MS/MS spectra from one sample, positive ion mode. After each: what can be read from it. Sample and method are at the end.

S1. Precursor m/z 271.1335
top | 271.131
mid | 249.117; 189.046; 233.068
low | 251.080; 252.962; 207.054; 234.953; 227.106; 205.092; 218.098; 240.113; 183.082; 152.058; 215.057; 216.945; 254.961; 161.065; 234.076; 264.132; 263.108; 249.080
Reads as calcium adduct ion (CaC11H23N2O3+). (p = 0.57). RT 2.8 min.

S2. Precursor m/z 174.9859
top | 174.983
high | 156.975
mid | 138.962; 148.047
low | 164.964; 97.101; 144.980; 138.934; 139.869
Reads as inorganic or metal-containing ion. This scan alone may not settle the call. (p = 0.72). RT 2.8 min.

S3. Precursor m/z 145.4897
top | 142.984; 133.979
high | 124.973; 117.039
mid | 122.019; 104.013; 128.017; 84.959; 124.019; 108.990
Reads as inorganic or metal-containing ion. (p = 0.80). RT 2.8 min.

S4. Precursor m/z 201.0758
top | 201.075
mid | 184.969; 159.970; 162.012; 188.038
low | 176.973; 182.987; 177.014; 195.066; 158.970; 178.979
Reads as inorganic or metal-containing ion. This scan alone may not settle the call. (p = 0.77). RT 2.9 min.

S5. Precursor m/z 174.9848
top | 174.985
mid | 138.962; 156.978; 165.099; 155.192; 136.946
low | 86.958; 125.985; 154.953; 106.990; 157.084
Reads as inorganic or metal-containing ion. This scan alone may not settle the call. (p = 0.74). RT 2.9 min.

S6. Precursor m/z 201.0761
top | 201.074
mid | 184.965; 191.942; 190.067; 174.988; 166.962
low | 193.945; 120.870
Reads as inorganic or metal-containing ion. This scan alone may not settle the call. (p = 0.74). RT 2.9 min.

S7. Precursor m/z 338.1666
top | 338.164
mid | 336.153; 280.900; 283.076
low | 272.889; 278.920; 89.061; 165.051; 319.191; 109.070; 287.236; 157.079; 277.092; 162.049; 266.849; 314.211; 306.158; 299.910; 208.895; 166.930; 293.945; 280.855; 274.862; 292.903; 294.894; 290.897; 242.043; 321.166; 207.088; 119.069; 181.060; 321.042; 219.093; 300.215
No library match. Formula: undetermined. RT 2.9 min.

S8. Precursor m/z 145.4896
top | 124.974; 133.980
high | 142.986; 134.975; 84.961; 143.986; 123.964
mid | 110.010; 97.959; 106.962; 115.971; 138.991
Reads as inorganic or metal-containing ion. (p = 0.80). RT 3.0 min.

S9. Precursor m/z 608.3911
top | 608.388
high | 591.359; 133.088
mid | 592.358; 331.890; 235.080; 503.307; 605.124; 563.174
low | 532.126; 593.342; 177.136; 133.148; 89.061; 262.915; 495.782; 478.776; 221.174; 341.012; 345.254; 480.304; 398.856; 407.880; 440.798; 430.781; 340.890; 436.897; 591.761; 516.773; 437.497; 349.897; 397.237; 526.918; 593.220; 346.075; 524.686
Tentative composition C26H58NO14+. This scan alone may not settle the call. (p = 0.80). RT 3.0 min.

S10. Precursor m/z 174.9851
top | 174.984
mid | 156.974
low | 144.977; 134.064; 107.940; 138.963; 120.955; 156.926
Reads as inorganic or metal-containing ion. This scan alone may not settle the call. (p = 0.75). RT 3.0 min.

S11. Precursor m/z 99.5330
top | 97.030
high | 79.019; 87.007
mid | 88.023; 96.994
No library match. Formula: undetermined. RT 3.1 min.

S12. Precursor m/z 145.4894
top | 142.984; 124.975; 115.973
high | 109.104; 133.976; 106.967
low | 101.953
Reads as inorganic or metal-containing ion. (p = 0.80). RT 3.1 min.

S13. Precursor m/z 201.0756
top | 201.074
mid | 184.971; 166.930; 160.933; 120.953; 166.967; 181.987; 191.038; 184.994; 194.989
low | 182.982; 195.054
Reads as inorganic or metal-containing ion. This scan alone may not settle the call. (p = 0.77). RT 3.1 min.

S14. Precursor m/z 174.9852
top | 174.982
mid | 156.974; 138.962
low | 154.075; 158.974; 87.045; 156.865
Reads as inorganic or metal-containing ion. (p = 0.80). RT 3.2 min.

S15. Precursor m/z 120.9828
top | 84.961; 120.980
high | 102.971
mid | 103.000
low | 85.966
Reads as inorganic or metal-containing ion. This scan alone may not settle the call. (p = 0.76). RT 3.2 min.

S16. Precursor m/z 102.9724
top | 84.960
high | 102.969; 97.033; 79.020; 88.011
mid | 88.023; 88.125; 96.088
Reads as inorganic or metal-containing ion. This scan alone may not settle the call. (p = 0.63). RT 3.2 min.

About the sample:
Organism or sample type: Homo sapiens
Mass spectrometer: maXis
Preparation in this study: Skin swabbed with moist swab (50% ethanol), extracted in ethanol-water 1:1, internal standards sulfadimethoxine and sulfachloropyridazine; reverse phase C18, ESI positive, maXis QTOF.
Clinical group: healthy
Extract: ethanol-water 1:1
Material: facial skin swab
Method: C18 reverse phase, ESI positive, maXis
Study: Shiseido skin samples
